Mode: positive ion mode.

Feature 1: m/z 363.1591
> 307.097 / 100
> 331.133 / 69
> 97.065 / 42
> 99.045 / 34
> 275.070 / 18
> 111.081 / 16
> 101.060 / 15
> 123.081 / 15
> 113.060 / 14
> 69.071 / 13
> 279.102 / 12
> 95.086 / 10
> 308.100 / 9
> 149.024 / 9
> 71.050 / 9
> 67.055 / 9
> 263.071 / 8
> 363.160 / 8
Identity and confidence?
Fragments with one fitting formula: 123.081 C8H11O+, 113.060 C6H9O2+, 111.081 C7H11O+, 101.060 C5H9O2+, 99.045 C5H7O2+, 97.065 C6H9O+, 95.086 C7H11+. Eluted at 2397 s.

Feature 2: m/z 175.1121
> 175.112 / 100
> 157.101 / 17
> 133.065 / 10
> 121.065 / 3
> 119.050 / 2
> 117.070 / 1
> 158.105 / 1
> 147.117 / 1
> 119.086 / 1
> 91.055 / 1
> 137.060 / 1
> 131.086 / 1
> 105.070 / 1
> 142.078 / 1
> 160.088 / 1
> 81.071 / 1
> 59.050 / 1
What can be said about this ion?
Fragments with one fitting formula: 157.101 C12H13+, 147.117 C11H15+, 131.086 C10H11+, 121.065 C8H9O+, 119.086 C9H11+, 117.070 C9H9+, 105.070 C8H9+. Eluted at 2400 s.

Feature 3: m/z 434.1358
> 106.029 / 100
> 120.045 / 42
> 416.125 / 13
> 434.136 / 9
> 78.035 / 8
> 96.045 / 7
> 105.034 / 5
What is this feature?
Fragments with one fitting formula: 96.045 C5H6NO+. Eluted at 2403 s.

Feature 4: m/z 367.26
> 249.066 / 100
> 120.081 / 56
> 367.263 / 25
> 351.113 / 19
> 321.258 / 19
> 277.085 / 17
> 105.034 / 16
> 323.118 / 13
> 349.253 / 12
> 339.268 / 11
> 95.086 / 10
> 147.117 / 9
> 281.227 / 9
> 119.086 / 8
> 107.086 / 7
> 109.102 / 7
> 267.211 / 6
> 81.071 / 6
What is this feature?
Fragments with one fitting formula: 147.117 C11H15+, 120.081 C8H10N+, 119.086 C9H11+, 109.102 C8H13+, 107.086 C8H11+, 95.086 C7H11+. Possible markers: 120.081 (phenylalanine immonium). Eluted at 2408 s.

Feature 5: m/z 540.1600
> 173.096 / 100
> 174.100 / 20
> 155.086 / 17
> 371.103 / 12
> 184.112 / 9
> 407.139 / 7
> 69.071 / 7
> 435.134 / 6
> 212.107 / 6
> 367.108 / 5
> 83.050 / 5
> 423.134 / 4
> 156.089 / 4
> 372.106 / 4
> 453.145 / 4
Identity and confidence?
Fragments with one fitting formula: 155.086 C12H11+. Eluted at 2410 s.

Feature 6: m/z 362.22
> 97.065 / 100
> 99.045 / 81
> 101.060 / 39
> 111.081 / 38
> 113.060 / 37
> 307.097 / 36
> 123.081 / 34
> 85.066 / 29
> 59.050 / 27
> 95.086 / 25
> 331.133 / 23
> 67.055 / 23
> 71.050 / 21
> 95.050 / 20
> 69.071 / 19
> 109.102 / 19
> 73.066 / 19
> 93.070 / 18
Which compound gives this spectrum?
Fragments with one fitting formula: 123.081 C8H11O+, 113.060 C6H9O2+, 111.081 C7H11O+, 109.102 C8H13+, 99.045 C5H7O2+, 93.070 C7H9+. Eluted at 2410 s.

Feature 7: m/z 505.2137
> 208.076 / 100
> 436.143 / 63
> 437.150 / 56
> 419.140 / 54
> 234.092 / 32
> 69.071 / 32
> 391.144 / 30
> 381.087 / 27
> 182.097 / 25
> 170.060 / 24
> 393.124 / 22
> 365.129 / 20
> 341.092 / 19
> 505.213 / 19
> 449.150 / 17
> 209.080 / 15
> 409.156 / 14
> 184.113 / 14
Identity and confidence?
Unassigned. Eluted at 2413 s.

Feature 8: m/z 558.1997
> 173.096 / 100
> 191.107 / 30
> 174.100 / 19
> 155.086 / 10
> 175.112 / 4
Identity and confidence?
Fragments with one fitting formula: 155.086 C12H11+. Eluted at 2413 s.

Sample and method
Organism or sample type: Aspergillus terreus
MS platform: Q Exactive
Title: FAC-MS A terreus
